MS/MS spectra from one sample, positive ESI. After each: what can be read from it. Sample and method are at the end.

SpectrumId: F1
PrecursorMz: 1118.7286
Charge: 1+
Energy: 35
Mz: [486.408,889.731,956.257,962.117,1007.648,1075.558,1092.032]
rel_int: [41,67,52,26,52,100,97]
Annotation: Tentative composition C60H96N9O11+. This ion alone may not settle the call. Some main peaks are unassigned, so the spectrum may be mixed. Retention 2450 s.

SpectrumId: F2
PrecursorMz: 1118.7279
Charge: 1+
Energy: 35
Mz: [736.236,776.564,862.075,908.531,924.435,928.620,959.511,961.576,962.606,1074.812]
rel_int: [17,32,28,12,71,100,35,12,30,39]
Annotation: Tentative composition C60H96N9O11+. This ion alone may not settle the call. Some main peaks are unassigned, so the spectrum may be mixed. Retention 2452 s.

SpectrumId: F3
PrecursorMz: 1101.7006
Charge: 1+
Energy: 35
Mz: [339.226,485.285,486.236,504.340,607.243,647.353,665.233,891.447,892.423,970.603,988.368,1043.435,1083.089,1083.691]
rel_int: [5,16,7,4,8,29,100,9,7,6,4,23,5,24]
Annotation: [M+H]+ of C60H92N8O11; a weak lead is Aureobasidin A, CCC(C)C1NC(=O)C2CCCN2C(=O)C(Cc2ccccc2)N(C)C(=O)C(Cc2ccccc2)NC(=O)C(C(C)C)N(C)C(=O)C(C(C)CC)OC(=O)C(C(C)(C)O)N(C)C(=O)C(CC(C)C)NC(=O)C(C(C)C)N(C)C1=O or something close to it. A better scan would help confirm this. Estimated probability 0.52. Retention 2450 s.
Annotated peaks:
- 1083.691 C60H91N8O10+ (H2O lost)
- 665.233 C30H33N8O10+
Ranked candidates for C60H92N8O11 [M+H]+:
- Aureobasidin A, CCC(C)C1NC(=O)C2CCCN2C(=O)C(Cc2ccccc2)N(C)C(=O)C(Cc2ccccc2)NC(=O)C(C(C)C)N(C)C(=O)C(C(C)CC)OC(=O)C(C(C)(C)O)N(C)C(=O)C(CC(C)C)NC(=O)C(C(C)C)N(C)C1=O, p=0.52
- CCC(C)C1OC(=O)C(C(C)(C)O)N(C)C(=O)C(CC(C)C)NC(=O)C(C(C)C)N(C)C(=O)C(CC(C)C)NC(=O)C2CCCN2C(=O)C(Cc2ccccc2)N(C)C(=O)C(Cc2ccccc2)NC(=O)C(C(C)C)N(C)C1=O, p=0.05
- something else, p=0.43

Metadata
Study organism: Brassica oleracea var. capitata
Mass spectrometer: LTQ-FT (Thermo Fisher Scientific)
Sample metadata: organism: Brassica oleracea var. capitata; tissue: leaf; cultivar: Kanroku
Data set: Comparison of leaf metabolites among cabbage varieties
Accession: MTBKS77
